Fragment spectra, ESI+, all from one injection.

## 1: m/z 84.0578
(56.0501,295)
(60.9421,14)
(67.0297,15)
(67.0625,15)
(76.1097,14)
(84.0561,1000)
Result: Likely formula C3H5N3 ([M+H]+, ion C3H6N3+). Eluted at 547 s.

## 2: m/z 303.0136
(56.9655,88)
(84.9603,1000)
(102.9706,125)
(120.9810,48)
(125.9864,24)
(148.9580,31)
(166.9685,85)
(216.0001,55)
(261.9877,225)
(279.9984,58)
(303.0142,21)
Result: Likely inorganic or metal-containing ion. Eluted at 554 s.

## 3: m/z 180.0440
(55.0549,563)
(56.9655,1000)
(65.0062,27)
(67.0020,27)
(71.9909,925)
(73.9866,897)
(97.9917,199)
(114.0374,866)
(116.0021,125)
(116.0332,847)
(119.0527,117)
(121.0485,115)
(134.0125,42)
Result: Probably not a sample metabolite as such: calcium adduct ion, CaC6H10N3O+. This scan alone may not settle the call. Eluted at 552 s.

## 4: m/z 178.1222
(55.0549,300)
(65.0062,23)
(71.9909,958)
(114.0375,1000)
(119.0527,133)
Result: Ion formula C11H16NO+; adduct and structure open. This scan alone may not settle the call. Some main peaks are unassigned, so the spectrum may be mixed. Eluted at 551 s.

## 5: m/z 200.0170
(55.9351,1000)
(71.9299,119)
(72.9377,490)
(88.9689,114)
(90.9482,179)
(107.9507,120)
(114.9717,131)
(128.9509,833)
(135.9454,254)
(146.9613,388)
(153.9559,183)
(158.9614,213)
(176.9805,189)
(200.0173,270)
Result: Ion formula C6H11NNaOS2+; adduct and structure open. This ion alone may not settle the call. Some main peaks are unassigned, so the spectrum may be mixed. Eluted at 552 s.

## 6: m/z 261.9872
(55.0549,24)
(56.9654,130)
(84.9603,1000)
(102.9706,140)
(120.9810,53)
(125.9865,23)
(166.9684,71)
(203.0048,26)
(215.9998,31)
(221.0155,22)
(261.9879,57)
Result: Likely inorganic or metal-containing ion. Eluted at 554 s.

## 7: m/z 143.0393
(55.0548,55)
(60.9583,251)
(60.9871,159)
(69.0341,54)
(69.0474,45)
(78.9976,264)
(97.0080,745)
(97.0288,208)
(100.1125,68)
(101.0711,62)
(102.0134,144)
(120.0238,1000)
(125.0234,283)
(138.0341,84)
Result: By mass alone: 69.0341 C4H5O+, 55.0548 C4H7+. Eluted at 550 s.

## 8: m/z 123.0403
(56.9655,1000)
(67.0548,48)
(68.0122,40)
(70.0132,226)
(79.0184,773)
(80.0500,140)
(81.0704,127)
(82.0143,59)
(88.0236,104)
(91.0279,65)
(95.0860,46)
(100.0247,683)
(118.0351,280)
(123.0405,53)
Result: Unassigned. Eluted at 550 s.

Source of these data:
Species: Arabidopsis thaliana
MS platform: Q Exactive
Extract: methanol-water (1:1)
Material: leaves
Time: 1 h after wounding
Method: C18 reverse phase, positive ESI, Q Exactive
Setting: far-red enriched light
Treatment: wounding
Genotype: sulfotransferase 2a mutant
Project: Athaliana WT mutant 0-6h positive mode
